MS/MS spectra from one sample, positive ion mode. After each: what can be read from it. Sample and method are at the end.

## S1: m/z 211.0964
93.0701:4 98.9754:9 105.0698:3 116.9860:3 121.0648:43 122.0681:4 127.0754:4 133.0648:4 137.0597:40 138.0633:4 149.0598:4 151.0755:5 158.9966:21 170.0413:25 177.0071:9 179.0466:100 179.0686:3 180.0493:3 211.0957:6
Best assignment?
The ion is C11H15O4+. This scan alone may not settle the call. Much of the strong signal is not assigned to this ion. Elutes at 1.3 min.

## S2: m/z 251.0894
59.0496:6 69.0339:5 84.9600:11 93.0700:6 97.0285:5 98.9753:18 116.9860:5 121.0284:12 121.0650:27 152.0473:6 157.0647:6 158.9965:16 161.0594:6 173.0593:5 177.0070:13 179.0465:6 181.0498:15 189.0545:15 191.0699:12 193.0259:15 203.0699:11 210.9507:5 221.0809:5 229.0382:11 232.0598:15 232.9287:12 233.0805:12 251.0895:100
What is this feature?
By mass alone: 93.0700 C7H9+, 69.0339 C4H5O+, 59.0496 C3H7O+. Formula candidates: C7H16N4O4P+ (80% of fragment height). Elutes at 1.4 min.

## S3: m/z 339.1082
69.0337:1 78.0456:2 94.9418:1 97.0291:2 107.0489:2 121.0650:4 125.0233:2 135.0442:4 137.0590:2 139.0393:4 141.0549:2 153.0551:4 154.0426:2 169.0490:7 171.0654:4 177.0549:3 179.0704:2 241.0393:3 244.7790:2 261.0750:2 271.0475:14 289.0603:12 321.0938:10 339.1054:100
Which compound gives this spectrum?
Losses from the precursor: C6H10O5 to 177.0549. By mass alone: 153.0551 C8H9O3+, 141.0549 C7H9O3+, 139.0393 C7H7O3+, 121.0650 C8H9O+, 97.0291 C5H5O2+, 69.0337 C4H5O+. Elutes at 1.4 min.

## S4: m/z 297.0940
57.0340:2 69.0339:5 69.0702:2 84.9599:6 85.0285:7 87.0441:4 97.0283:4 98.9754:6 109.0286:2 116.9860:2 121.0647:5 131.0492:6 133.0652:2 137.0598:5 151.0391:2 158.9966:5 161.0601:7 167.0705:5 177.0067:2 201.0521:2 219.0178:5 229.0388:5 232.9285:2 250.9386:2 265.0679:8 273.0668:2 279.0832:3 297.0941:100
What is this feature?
Likely inorganic or metal-containing ion. This scan alone may not settle the call. Confidence 0.77. Elutes at 1.5 min.

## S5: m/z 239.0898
59.0497:15[C3H7O+] 69.0339:21[C4H5O+] 85.0285:17[C4H5O2+] 89.0596:26[C4H9O2+] 97.0287:14[C5H5O2+] 105.0335:17[C7H5O+] 105.0700:14[C8H9+] 109.0648:13[C7H9O+] 121.0650:74[C8H9O+] 123.0805:16[C8H11O+] 127.0067:8 133.0650:20[C9H9O+] 137.0600:16[C8H9O2+] 147.0807:7[C10H11O+ loss of C2H4O4] 151.0755:23[C9H11O2+ loss of C3H4O3] 154.0491:12 161.0601:18[C10H9O2+ loss of C2H6O3] 163.0753:16[C10H11O2+ loss of C2H4O3] 165.0548:48[C9H9O3+ loss of C3H6O2] 167.0704:8[C9H11O3+ loss of C3H4O2] 170.9970:8 179.0706:18[C10H11O3+ loss of C2H4O2] 181.0433:23 193.0858:14[C11H13O3+ loss of CH2O2] 197.0809:24[C10H13O4+ loss of C2H2O] 215.0228:22 221.0803:15[C12H13O4+ loss of H2O] 239.0900:100[C12H15O5+ precursor]
Annotation?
Tentative composition C12H15O5+. The call may need more than this one scan. Confidence 0.72. Elutes at 1.6 min.
Chance of each structure for C12H14O5 [M+H]+: 3-carboxy-4-methyl-5-propylene-2-furanpropanoic acid, CC=Cc1oc(CCC(=O)O)c(C(=O)O)c1C 0.25 | 3,4-dimethyl-5-carboxyethyl-2-furanacrylic acid, Cc1c(C=CC(=O)O)oc(CCC(=O)O)c1C 0.03 | none of these 0.72

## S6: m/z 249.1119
83.0857:3[C6H11+] 86.0601:4 95.0856:3[C7H11+] 129.0699:5[C10H9+] 131.0857:9[C10H11+] 133.0650:3[C9H9O+] 154.1228:3 157.0653:5[C11H9O+ loss of C3H8O3] 159.0807:19[C11H11O+ loss of C3H6O3] 160.0840:3 161.0597:3[C10H9O2+ loss of C4H8O2] 161.0963:15[C11H13O+ loss of C3H4O3] 171.0804:3[C12H11O+ loss of C2H6O3] 172.1335:19 173.1372:3 177.0917:4[C11H13O2+ loss of C3H4O2] 187.0757:17[C12H11O2+ loss of C2H6O2] 189.0914:9[C12H13O2+ loss of C2H4O2] 199.0753:3[C13H11O2+ loss of CH6O2] 203.0709:4[C12H11O3+ loss of C2H6O] 204.0787:9[C12H12O3+•] 213.1127:7 216.0787:3[C13H12O3+•] 219.1012:3[C13H15O3+ loss of CH2O] 221.1176:3[C13H17O3+ loss of CO] 231.0653:3 231.1012:7[C14H15O3+ loss of H2O] 249.1120:100[C14H17O4+ precursor]
Identity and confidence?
The ion is C14H17O4+. Confidence 1.00. Elutes at 2.1 min.

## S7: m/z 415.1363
69.0339:1[C4H5O+] 81.0700:1[C6H9+] 85.0286:4[C4H5O2+] 87.0440:1[C4H7O2+] 89.0598:8[C4H9O2+] 97.0284:2[C5H5O2+] 121.0649:2[C8H9O+] 128.8441:1 131.0494:1[C9H7O+] 133.0861:5[C6H13O3+] 137.0599:5[C8H9O2+] 149.0598:1[C9H9O2+] 151.0396:1[C8H7O3+] 161.0595:2[C10H9O2+] 163.0748:1[C10H11O2+] 165.0550:1[C9H9O3+] 167.0704:4[C9H11O3+] 179.0695:1[C10H11O3+] 181.0501:4[C9H9O4+] 193.0848:2[C9H14NaO3+] 202.0883:1 237.0076:1 245.0805:1[C14H13O4+] 252.0325:7 346.3333:1 351.1061:4 385.1265:5[C19H22NaO7+ loss of CH2O] 415.1366:100[C20H24NaO8+ precursor]
What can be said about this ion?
Tentative composition C20H24NaO8+. Confidence 0.85. Elutes at 2.1 min.

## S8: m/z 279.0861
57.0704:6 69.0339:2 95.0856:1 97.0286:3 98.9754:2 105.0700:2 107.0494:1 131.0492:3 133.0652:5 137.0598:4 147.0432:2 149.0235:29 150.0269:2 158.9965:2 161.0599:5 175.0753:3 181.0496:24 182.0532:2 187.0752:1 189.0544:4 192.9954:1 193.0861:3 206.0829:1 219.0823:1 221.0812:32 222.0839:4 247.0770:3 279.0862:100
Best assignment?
Formula candidates: C14H15O6+ (82% of fragment height). If right, neutral C14H14O6, [M+H]+. If C14H15O6+: peaks explained: 221.0812 C12H13O4+, 193.0861 C11H13O3+, 189.0544 C11H9O3+, 181.0496 C9H9O4+, 175.0753 C11H11O2+, 161.0599 C10H9O2+, 149.0235 C8H5O3+, 147.0432 C9H7O2+, 137.0598 C8H9O2+, 133.0652 C9H9O+, 131.0492 C9H7O+, 107.0494 C7H7O+, 105.0700 C8H9+, 97.0286 C5H5O2+, 69.0339 C4H5O+, 57.0704 C4H9+. Elutes at 2.2 min.

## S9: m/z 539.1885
85.0284:2 121.0649:2 135.1167:3[C10H15+] 137.0598:8[C8H9O2+] 147.0442:6[C9H7O2+] 148.0477:3 151.0392:4[C8H7O3+] 161.0598:6[C10H9O2+] 162.0637:3 175.0368:63[C8H8NaO3+] 175.1484:3[C13H19+] 176.0403:5 179.0705:16[C10H11O3+] 180.0739:9 187.0751:2 189.0910:2 193.1585:4[C13H21O+] 211.1692:4[C13H23O2+] 219.1020:2 539.1890:100[C27H32NaO10+ precursor]
What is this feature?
[M+Na]+ of C27H32O10; a weak lead is COc1cc(C(O)C(CO)Oc2ccc(C(O)C(CO)c3ccc(O)c(OC)c3)cc2OC)ccc1O or something close to it. Confidence 0.51. Elutes at 2.2 min.
Chance of each structure for C27H32O10 [M+Na]+: COc1cc(C(O)C(CO)Oc2ccc(C(O)C(CO)c3ccc(O)c(OC)c3)cc2OC)ccc1O 0.41 | none of these 0.59

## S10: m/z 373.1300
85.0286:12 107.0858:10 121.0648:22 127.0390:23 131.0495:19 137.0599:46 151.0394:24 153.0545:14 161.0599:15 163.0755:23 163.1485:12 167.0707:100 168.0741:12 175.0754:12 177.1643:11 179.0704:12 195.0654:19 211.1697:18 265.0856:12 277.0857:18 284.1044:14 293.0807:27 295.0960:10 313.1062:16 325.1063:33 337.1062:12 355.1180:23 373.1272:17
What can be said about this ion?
Formula candidates: C20H21O7+ (92% of fragment height). If right, neutral C20H20O7, [M+H]+. If C20H21O7+: main product ions: 355.1180 C20H19O6+, 337.1062 C20H17O5+, 325.1063 C19H17O5+, 313.1062 C18H17O5+, 295.0960 C18H15O4+, 293.0807 C18H13O4+, 277.0857 C18H13O3+, 265.0856 C17H13O3+, 195.0654 C10H11O4+, 179.0704 C10H11O3+, 175.0754 C11H11O2+, 167.0707 C9H11O3+, 163.0755 C10H11O2+, 161.0599 C10H9O2+, 153.0545 C8H9O3+, 151.0394 C8H7O3+, 137.0599 C8H9O2+, 131.0495 C9H7O+, 127.0390 C6H7O3+, 121.0648 C8H9O+, 107.0858 C8H11+, 85.0286 C4H5O2+. Elutes at 2.3 min.

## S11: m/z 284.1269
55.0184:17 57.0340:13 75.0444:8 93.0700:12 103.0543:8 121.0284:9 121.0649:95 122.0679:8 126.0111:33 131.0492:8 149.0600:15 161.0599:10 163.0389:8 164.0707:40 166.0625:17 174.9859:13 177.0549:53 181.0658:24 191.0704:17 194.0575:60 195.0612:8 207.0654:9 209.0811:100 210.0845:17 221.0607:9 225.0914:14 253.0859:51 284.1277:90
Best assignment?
Losses from the precursor: CH5N to 253.0859. By mass alone: 103.0543 C8H7+, 93.0700 C7H9+, 75.0444 C3H7O2+, 57.0340 C3H5O+, 55.0184 C3H3O+. Elutes at 2.6 min.

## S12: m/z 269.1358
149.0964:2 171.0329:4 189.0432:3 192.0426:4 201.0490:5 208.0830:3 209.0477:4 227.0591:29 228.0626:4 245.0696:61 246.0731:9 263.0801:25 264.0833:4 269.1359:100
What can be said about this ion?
Tentative composition C12H22NaO5+. This scan alone may not settle the call. Much of the strong signal is not assigned to this ion. Elutes at 2.7 min.

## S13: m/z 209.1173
55.0184:74[C3H3O+] 67.0546:62[C5H7+] 79.0545:45[C6H7+] 81.0337:100[C5H5O+] 81.0701:52[C6H9+] 83.0494:26[C5H7O+] 84.9599:62 91.0543:35[C7H7+] 93.0336:25[C6H5O+] 93.0700:48[C7H9+] 95.0492:38[C6H7O+] 106.0415:36[C7H6O+•] 107.0493:61[C7H7O+] 107.0857:21[C8H11+] 111.0442:35[C6H7O2+ loss of C6H10O] 121.0649:71[C8H9O+ loss of C4H8O2] 121.1012:56[C9H13+ loss of C3H4O3] 125.0598:22[C7H9O2+ loss of C5H8O] 131.0858:21[C10H11+ loss of C2H6O3] 135.1169:31[C10H15+ loss of C2H2O3] 143.9969:23 145.1013:51[C11H13+ loss of CH2O2 + H2O] 149.0599:98[C9H9O2+ loss of C3H8O] 155.0857:27[C12H11+ loss of 3 H2O] 163.1119:44[C11H15O+ loss of CH2O2] 173.0963:46[C12H13O+ loss of 2 H2O] 177.0548:78 181.0862:22[C10H13O3+ loss of C2H4]
Best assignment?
Tentatively the lipid FA 12:3;O2 (C12H18O4, [M+H-H2O]+). Confidence 0.70. Elutes at 2.8 min.

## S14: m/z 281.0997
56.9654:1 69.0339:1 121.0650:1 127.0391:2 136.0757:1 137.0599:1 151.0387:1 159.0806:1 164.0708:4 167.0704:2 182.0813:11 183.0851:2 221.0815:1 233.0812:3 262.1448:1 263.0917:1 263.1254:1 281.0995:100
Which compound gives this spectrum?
Tentative composition C12H18NaO6+. This ion alone may not settle the call. Elutes at 2.9 min.

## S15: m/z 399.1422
71.0858:4[C5H11+] 85.0286:2[C4H5O2+] 93.0700:2[C7H9+] 95.0491:2[C6H7O+] 107.0490:5[C7H7O+] 107.0854:3[C8H11+] 121.0650:23[C8H9O+] 131.0491:5[C9H7O+] 137.0600:17[C8H9O2+] 149.0966:2[C10H13O+] 151.0394:4[C8H7O3+] 151.0755:2[C9H11O2+] 158.9970:4 161.0599:7[C10H9O2+] 165.0543:6[C9H9O3+] 167.0704:21[C9H11O3+] 167.1069:6[C10H15O2+] 177.0546:4[C10H9O3+] 181.0497:18[C9H9O4+] 189.0526:2[C9H10NaO3+] 195.0655:2[C10H11O4+] 201.0519:6[C10H10NaO3+] 204.0759:46[C10H13NaO3+•] 205.0800:6 245.0472:4 260.0893:8[C11H16O7+•] 369.1304:12[C19H22NaO6+ loss of CH2O] 399.1420:100[C20H24NaO7+ precursor]
What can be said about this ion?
Tentative composition C20H24NaO7+. Confidence 0.61. Elutes at 3.0 min.

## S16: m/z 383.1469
121.0649:3[C8H9O+] 149.0963:1[C10H13O+] 151.0755:1[C9H11O2+] 177.0551:1[C10H9O3+] 353.1363:3[C19H22NaO5+ loss of CH2O] 354.1402:1 365.1340:1 383.1470:100[C20H24NaO6+ precursor]
Which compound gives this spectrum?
Tentative composition C20H24NaO6+. Confidence 0.68. Elutes at 3.0 min.

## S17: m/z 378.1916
119.0494:5[C8H7O+] 121.0285:11[C7H5O2+] 121.0649:28[C8H9O+] 122.0319:6 137.0598:36[C8H9O2+] 149.0600:11[C9H9O2+] 151.0402:5 151.0756:100[C9H11O2+] 152.0791:9 157.0650:5[C11H9O+] 161.0598:4[C10H9O2+] 163.0756:18[C10H11O2+] 189.0911:34[C12H13O2+] 190.0948:5 207.1018:5[C12H15O3+] 223.0755:4 227.1069:16[C15H15O2+] 253.0860:5 253.1221:8[C17H17O2+] 255.1017:25 281.1169:6[C18H17O3+ loss of C2H11NO3] 285.1121:16[C17H17O4+ loss of C3H11NO2] 287.1276:67[C17H19O4+ loss of C3H9NO2] 288.1310:14 313.1431:42[C19H21O4+ loss of CH7NO2] 314.1461:10 331.1541:56[C19H23O5+ loss of CH5NO] 332.1572:13
Annotation?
[M+NH4]+ of C20H24O6; a weak lead is Dihydrodehydrodiconiferyl alcohol, COc1cc(C2Oc3c(OC)cc(CCCO)cc3C2CO)ccc1O or something close to it. Confidence 0.62. Elutes at 3.1 min.
Chance of each structure for C20H24O6 [M+NH4]+: Dihydrodehydrodiconiferyl alcohol, COc1cc(C2Oc3c(OC)cc(CCCO)cc3C2CO)ccc1O 0.35 | COc1cc(C2Oc3c(OC)cc(C(O)C(C)O)cc3C2C)ccc1O 0.06 | none of these 0.59

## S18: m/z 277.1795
81.0701:5[C6H9+] 95.0856:6[C7H11+] 97.0649:9[C6H9O+] 107.0855:5[C8H11+] 109.0649:20[C7H9O+] 109.1012:12[C8H13+] 111.0805:6[C7H11O+] 121.0648:6[C8H9O+] 121.1013:24[C9H13+] 123.0805:40[C8H11O+] 131.0855:5[C10H11+] 133.1013:21[C10H13+] 139.1118:10[C9H15O+] 149.0963:6[C10H13O+] 151.1119:21[C10H15O+] 157.1011:4[C12H13+] 167.1071:5[C10H15O2+] 169.1225:10[C10H17O2+] 173.1324:7[C13H17+] 179.1069:5[C11H15O2+ loss of C6H10O] 197.1174:8[C11H17O3+ loss of C6H8] 213.1640:20[C16H21+ loss of CH2O2 + H2O] 215.1280:29 231.1745:49[C16H23O+ loss of CH2O2] 232.1778:11 259.1693:4[C17H23O2+ loss of H2O] 261.1335:8 277.1793:100[C17H25O3+ precursor]
Annotation?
Tentatively 13-Keto-8(14)-Podocarpen-18-oic acid, CC1(C(=O)O)CCCC2(C)C3CCC(=O)C=C3CCC12 (C17H24O3, [M+H]+). Confidence 0.59. Elutes at 3.3 min.
Chance of each structure for C17H24O3 [M+H]+: 13-Keto-8(14)-Podocarpen-18-oic acid, CC1(C(=O)O)CCCC2(C)C3CCC(=O)C=C3CCC12 0.59 | CC1(C(=O)O)CCC2C(CCC3=CC(=O)CCC32C)C1 0.04 | CC(C)=C1CC(C)(C(=O)O)C23CCCC12CC(=O)CC3 0.03 | none of these 0.34

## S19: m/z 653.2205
85.0284:3 109.1014:3 121.0648:30[C8H9O+] 131.0491:4 133.0649:4 137.0601:19[C8H9O2+] 147.0438:4[C9H7O2+] 151.0391:8[C8H7O3+] 161.0599:5[C10H9O2+] 165.0547:15[C9H9O3+] 167.0707:9[C9H11O3+] 175.0370:4 177.0536:7 181.0486:4[C9H9O4+] 205.0473:100[C9H10NaO4+] 206.0514:5 218.0544:4 230.0552:10[C11H11NaO4+•] 232.0689:3 426.1276:12[C21H23NaO8+•] 429.1541:5 456.1386:5 653.2215:54[C32H38NaO13+ precursor]
Identity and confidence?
Likely formula C32H38O13 ([M+Na]+, ion C32H38NaO13+). This ion alone may not settle the call. Confidence 0.78. Elutes at 3.3 min.

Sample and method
Instrument: Q Exactive
Run type: medium control
Material: bedding
Project: ONR RatStudy
Accession: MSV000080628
